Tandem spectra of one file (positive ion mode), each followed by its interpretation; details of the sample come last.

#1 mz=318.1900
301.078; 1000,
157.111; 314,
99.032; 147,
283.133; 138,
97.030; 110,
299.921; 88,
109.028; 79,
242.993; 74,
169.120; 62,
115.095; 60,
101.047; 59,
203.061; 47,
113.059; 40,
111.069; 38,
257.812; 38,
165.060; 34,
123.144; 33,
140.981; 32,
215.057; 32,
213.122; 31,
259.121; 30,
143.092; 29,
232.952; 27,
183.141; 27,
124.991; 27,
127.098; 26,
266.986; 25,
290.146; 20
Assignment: The ion is C15H28NO6+. A better scan would help confirm this. Some main peaks are unassigned, so the spectrum may be mixed. It comes off at 94 s.

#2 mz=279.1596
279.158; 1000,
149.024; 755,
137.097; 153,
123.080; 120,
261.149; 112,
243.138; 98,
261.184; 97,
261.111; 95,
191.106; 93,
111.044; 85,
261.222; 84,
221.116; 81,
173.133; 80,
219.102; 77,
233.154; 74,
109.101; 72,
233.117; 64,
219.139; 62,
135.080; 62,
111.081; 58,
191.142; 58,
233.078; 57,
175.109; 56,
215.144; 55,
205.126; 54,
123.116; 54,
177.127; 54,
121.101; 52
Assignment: Ion C16H23O4+, likely [M+H]+ of C16H22O4; structure open. It comes off at 88 s.
Peaks:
  279.158 C16H23O4+ precursor
  261.149 C16H21O3+ (loss of H2O)
  243.138 C16H19O2+ (loss of 2 H2O)
  233.154 C15H21O2+ (loss of CH2O2)
  233.117 C14H17O3+ (loss of C2H6O)
  219.139 C14H19O2+ (loss of C2H4O2)
  219.102 C13H15O3+ (loss of C3H8O)
  215.144 C15H19O+ (loss of CH2O2 + H2O)
  177.127 C12H17O+ (loss of C4H6O3)
  173.133 C13H17+ (loss of C3H6O4)
  149.024 C8H5O3+ (loss of C8H18O)
  137.097 C9H13O+ (loss of C7H10O3)
  135.080 C9H11O+ (loss of C7H12O3)
  123.116 C9H15+ (loss of C7H8O4)
  123.080 C8H11O+ (loss of C8H12O3)
  121.101 C9H13+ (loss of C7H10O4)
  111.081 C7H11O+ (loss of C9H12O3)
  111.044 C6H7O2+ (loss of C10H16O2)
  109.101 C8H13+ (loss of C8H10O4)
Ranked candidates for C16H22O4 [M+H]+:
  Dibutyl phthalate, CCCCOC(=O)c1ccccc1C(=O)OCCCC: 17%
  Octyl hydrogen phthalate, CCCCCCCCOC(=O)c1ccccc1C(=O)O: 5%
  CC(C)(CC(=O)O)c1ccc(C(C)(C)CC(=O)O)cc1: 4%
  something else: 74%

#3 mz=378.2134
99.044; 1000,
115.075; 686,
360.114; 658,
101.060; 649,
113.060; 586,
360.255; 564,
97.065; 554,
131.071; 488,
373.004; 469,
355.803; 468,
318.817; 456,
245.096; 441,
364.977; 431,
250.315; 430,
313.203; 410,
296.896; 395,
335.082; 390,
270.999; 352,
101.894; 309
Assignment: Best ion formula, uncertain: C17H32NO8+. A better scan would help confirm this. It comes off at 82 s.

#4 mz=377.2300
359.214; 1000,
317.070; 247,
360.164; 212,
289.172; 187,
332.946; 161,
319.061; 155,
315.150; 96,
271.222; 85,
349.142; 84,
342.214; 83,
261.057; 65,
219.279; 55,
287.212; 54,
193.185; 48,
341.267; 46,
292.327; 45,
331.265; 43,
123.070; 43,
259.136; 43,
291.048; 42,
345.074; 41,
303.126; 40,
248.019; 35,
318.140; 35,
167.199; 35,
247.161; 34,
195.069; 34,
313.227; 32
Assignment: Best ion formula, uncertain: C20H34NaO5+. It comes off at 87 s.

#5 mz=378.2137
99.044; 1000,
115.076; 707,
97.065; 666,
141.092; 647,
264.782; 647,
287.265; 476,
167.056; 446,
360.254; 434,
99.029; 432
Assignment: Best ion formula, uncertain: C17H32NO8+. A better scan would help confirm this. It comes off at 95 s.
Peaks:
  167.056 C5H11O6+
  141.092 C8H13O2+
  115.076 C6H11O2+
  99.044 C5H7O2+
  97.065 C6H9O+

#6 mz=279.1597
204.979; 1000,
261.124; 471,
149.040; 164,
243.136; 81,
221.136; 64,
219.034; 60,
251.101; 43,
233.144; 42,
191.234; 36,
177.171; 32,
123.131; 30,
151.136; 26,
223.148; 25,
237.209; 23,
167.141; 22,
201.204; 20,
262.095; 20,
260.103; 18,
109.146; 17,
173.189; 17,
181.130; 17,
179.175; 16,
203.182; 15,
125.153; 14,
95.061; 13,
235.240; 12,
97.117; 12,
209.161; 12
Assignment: The ion is C16H23O4+. A better scan would help confirm this. Some main peaks are unassigned, so the spectrum may be mixed. It comes off at 78 s.

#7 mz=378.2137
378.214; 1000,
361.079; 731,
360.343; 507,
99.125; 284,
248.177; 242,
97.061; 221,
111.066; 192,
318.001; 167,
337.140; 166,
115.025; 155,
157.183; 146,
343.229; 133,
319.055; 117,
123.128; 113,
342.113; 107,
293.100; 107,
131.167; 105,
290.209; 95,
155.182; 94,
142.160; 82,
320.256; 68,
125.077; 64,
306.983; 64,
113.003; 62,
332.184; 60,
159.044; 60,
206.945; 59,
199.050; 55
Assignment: Best ion formula, uncertain: C17H32NO8+. A better scan would help confirm this. Some main peaks are unassigned, so the spectrum may be mixed. It comes off at 96 s.

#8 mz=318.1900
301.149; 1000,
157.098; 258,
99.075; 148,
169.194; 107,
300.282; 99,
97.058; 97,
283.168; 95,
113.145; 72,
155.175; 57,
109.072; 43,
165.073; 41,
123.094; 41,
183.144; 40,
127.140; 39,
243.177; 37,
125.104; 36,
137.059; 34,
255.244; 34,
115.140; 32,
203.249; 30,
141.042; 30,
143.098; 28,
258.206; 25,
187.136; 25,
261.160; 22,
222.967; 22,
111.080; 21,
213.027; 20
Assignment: The ion is C15H28NO6+. A better scan would help confirm this. It comes off at 81 s.

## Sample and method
Instrument: LTQ Velos ETD
This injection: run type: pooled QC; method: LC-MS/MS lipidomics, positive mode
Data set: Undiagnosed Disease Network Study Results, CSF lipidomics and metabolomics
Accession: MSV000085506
